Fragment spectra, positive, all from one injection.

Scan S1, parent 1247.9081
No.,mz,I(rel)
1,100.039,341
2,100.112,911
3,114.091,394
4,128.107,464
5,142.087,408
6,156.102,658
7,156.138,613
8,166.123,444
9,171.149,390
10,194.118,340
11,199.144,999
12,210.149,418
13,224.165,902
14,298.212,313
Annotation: Likely formula C64H115N11O12 ([M+NH4]+, ion C64H119N12O12+). Class: Peptidomimetics. Retention time: 5.1 min.
Peaks:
  224.165 C13H22NO2+
  210.149 C12H20NO2+
  199.144 C10H19N2O2+
  194.118 C11H16NO2+
  171.149 C9H19N2O+
  166.123 C10H16NO+
  156.138 C9H18NO+
  156.102 C8H14NO2+
  142.087 C7H12NO2+
  128.107 C7H14NO+
  114.091 C6H12NO+
  100.112 C6H14N+
  100.039 C4H6NO2+
Structure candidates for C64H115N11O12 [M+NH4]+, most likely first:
  CC=CCC(C)C(O)C1C(=O)NC(CC)C(=O)N(C)CC(=O)N(C)C(CC(C)C)C(=O)NC(C(C)C)C(=O)N(C)C(CC(C)C)C(=O)NC(C(C)C)C(=O)NC(C)C(=O)N(C)C(CC(C)C)C(=O)N(C)C(CC(C)C)C(=O)N(C)C(C(C)C)C(=O)N1C: 0.19
  CC=CCC(C)C(O)C1C(=O)NC(CCC)C(=O)N(C)CC(=O)N(C)C(CC(C)C)C(=O)NC(CC(C)C)C(=O)N(C)C(CC(C)C)C(=O)NC(C)C(=O)NC(C)C(=O)N(C)C(CC(C)C)C(=O)N(C)C(CC(C)C)C(=O)N(C)C(C(C)C)C(=O)N1C: 0.03
  something else: 0.78

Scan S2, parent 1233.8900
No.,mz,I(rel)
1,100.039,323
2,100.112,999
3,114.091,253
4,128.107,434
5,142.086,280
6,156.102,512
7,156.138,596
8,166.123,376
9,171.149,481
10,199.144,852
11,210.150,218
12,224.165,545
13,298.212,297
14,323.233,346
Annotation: [M+NH4]+ of C63H113N11O12; a weak lead is Cyclosporin D, CC=CCC(C)C(O)C1C(=O)NC(C(C)C)C(=O)N(C)CC(=O)N(C)C(CC(C)C)C(=O)NC(C(C)C)C(=O)N(C)C(CC(C)C)C(=O)NC(C)C(=O)NC(C)C(=O)N(C)C(CC(C)C)C(=O)N(C)C(CC(C)C)C(=O)N(C)C(C(C)C)C(=O)N1C or something close to it. Class: Peptidomimetics. Retention time: 5.2 min.
Peaks:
  323.233 C18H31N2O3+
  298.212 C15H28N3O3+
  224.165 C13H22NO2+
  210.150 C12H20NO2+
  199.144 C10H19N2O2+
  171.149 C9H19N2O+
  166.123 C10H16NO+
  156.138 C9H18NO+
  156.102 C8H14NO2+
  142.086 C7H12NO2+
  128.107 C7H14NO+
  114.091 C6H12NO+
  100.112 C6H14N+
  100.039 C4H6NO2+
Structure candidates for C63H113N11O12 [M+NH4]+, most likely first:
  Cyclosporin D, CC=CCC(C)C(O)C1C(=O)NC(C(C)C)C(=O)N(C)CC(=O)N(C)C(CC(C)C)C(=O)NC(C(C)C)C(=O)N(C)C(CC(C)C)C(=O)NC(C)C(=O)NC(C)C(=O)N(C)C(CC(C)C)C(=O)N(C)C(CC(C)C)C(=O)N(C)C(C(C)C)C(=O)N1C: 0.07
  Alisporivir, CC=CCC(C)C(O)C1C(=O)NC(CC)C(=O)N(C)C(C)C(=O)N(CC)C(C(C)C)C(=O)NC(C(C)C)C(=O)N(C)C(CC(C)C)C(=O)NC(C)C(=O)NC(C)C(=O)N(C)C(CC(C)C)C(=O)N(C)C(CC(C)C)C(=O)N(C)C(C(C)C)C(=O)N1C: 0.07
  CC=CCC(C)C(O)C1C(=O)NC(CC)C(=O)N(C)CC(=O)N(C)C(CC(C)C)C(=O)NC(C(C)C)C(=O)N(C)C(CC(C)C)C(=O)NC(C)C(=O)N(C)C(C)C(=O)N(C)C(CC(C)C)C(=O)N(C)C(CC(C)C)C(=O)N(C)C(C(C)C)C(=O)N1C: 0.06
  CC=CCC(C)C(O)C1C(=O)NC(CC)C(=O)N(C)CC(=O)N(C)C(CC(C)C)C(=O)NC(C(C)C)C(=O)N(C)C(CC(C)C)C(=O)NC(C)C(=O)NC(C)C(=O)N(C)C(CC(C)C)C(=O)N(C)C(CC(C)C)C(=O)N(C)C(CC(C)C)C(=O)N1C: 0.05
  CC=CCC(C)C(O)C1C(=O)NC(CC)C(=O)N(C)CC(=O)N(C)C(CC(C)C)C(=O)NC(C(C)C)C(=O)N(C)C(CC(C)C)C(=O)NC(C)C(=O)NC(C)C(=O)N(C)C(CC(C)C)C(=O)CN(C)C(CC(C)C)C(=O)N(C)C(C(C)C)C(=O)N1C: 0.04
  something else: 0.71

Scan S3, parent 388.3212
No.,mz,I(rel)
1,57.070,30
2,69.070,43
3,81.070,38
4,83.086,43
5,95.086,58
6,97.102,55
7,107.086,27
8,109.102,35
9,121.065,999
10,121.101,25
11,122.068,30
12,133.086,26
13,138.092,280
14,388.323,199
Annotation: Likely formula C25H41NO2 ([M+H]+, ion C25H42NO2+). Class: Phenols. Retention time: 5.3 min.
Peaks:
  388.323 C25H42NO2+ (precursor)
  138.092 C8H12NO+
  121.065 C8H9O+
  97.102 C7H13+
  95.086 C7H11+
  83.086 C6H11+
  69.070 C5H9+

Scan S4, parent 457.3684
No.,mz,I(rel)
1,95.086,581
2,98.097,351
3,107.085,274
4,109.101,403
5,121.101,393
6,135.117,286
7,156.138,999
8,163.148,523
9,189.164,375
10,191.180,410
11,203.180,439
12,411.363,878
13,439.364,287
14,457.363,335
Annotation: Likely formula C30H48O3 ([M+H]+, ion C30H49O3+). Class: Prenol lipids. Retention time: 5.3 min.
Peaks:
  457.363 C30H49O3+ (precursor)
  411.363 C29H47O+ (loss of CH2O2)
  203.180 C15H23+
  191.180 C14H23+
  189.164 C14H21+
  163.148 C12H19+
  135.117 C10H15+
  121.101 C9H13+
  109.101 C8H13+
  107.085 C8H11+
  95.086 C7H11+
Structure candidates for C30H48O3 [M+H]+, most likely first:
  Oleanolic acid, CC1(C)CCC2(C(=O)O)CCC3(C)C(=CCC4C5(C)CCC(O)C(C)(C)C5CCC43C)C2C1: 0.30
  Ursolic acid, CC1CCC2(C(=O)O)CCC3(C)C(=CCC4C5(C)CCC(O)C(C)(C)C5CCC43C)C2C1C: 0.15
  CC(C)=C1CCC2(C(=O)O)CCC3(C)C(CCC4C5(C)CCC(O)C(C)(C)C5CCC43C)C12: 0.08
  28-oxoallobetulin, CC1(C)CCC23CCC4(C)C(CCC5C6(C)CCC(O)C(C)(C)C6CCC54C)C2C1OC3=O: 0.04
  Maprounic acid, CC1(C)CCC2(C(=O)O)CC=C3C(C)(CCC4C3(C)CCC3C(C)(C)C(O)CCC43C)C2C1: 0.03
  something else: 0.40

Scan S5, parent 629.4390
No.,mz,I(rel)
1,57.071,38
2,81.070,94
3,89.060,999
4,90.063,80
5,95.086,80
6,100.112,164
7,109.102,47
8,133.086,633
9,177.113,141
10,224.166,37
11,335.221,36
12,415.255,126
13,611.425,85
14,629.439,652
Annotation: Candidate ion formulas, none certain: C33H61N2O9+ 0.14. Low-mass fragments fit 133.086 C6H13O3+, 100.112 C6H14N+, 95.086 C7H11+, 89.060 C4H9O2+, 81.070 C6H9+. Commonly read as 133.086 (polyethylene glycol unit), 89.060 (polyethylene glycol unit), though other structures fit. Retention time: 5.3 min.

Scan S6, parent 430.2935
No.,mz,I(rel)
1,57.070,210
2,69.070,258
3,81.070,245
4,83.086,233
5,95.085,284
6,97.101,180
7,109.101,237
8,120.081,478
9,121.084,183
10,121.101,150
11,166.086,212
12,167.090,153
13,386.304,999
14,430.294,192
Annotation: Tentative composition C26H40NO4+. This ion alone may not settle the call. Retention time: 5.3 min.
Peaks:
  430.294 C26H40NO4+ (precursor)
  386.304 C25H40NO2+ (loss of CO2)
  166.086 C9H12NO2+
  121.101 C9H13+
  120.081 C8H10N+
  109.101 C8H13+
  97.101 C7H13+
  95.085 C7H11+
  83.086 C6H11+
  81.070 C6H9+
  69.070 C5H9+
  57.070 C4H9+

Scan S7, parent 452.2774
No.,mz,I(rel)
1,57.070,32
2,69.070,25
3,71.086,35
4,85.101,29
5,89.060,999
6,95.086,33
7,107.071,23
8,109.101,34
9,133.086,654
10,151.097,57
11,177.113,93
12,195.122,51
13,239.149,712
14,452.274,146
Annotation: Candidate ion formulas, none certain: C21H43NO7P+ 0.61. Top candidate: [M+H]+ of C21H42NO7P. Assuming C21H43NO7P+: fragments: 177.113 C8H17O4+, 151.097 C6H15O4+, 133.086 C6H13O3+, 89.060 C4H9O2+. Retention time: 5.4 min.

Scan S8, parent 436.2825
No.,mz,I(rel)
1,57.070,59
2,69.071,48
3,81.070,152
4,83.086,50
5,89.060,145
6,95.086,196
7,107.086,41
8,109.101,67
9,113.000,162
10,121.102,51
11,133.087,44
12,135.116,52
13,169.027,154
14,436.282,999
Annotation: Candidate ion formulas, none certain: C21H43NO6P+ 0.72. Top candidate: [M+H]+ of C21H42NO6P. Assuming C21H43NO6P+: main product ions: 169.027 C4H10O5P+, 135.116 C10H15+, 121.102 C9H13+, 113.000 CH6O4P+, 109.101 C8H13+, 107.086 C8H11+, 95.086 C7H11+, 83.086 C6H11+, 81.070 C6H9+, 69.071 C5H9+, 57.070 C4H9+. Retention time: 5.4 min.

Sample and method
Source given for the study: environmental samples
Mass spectrometer: Q Exactive
Preparation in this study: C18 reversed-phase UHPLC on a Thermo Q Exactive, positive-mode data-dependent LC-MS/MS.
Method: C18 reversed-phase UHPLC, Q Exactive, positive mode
Project: EMP 500 Metabolomics
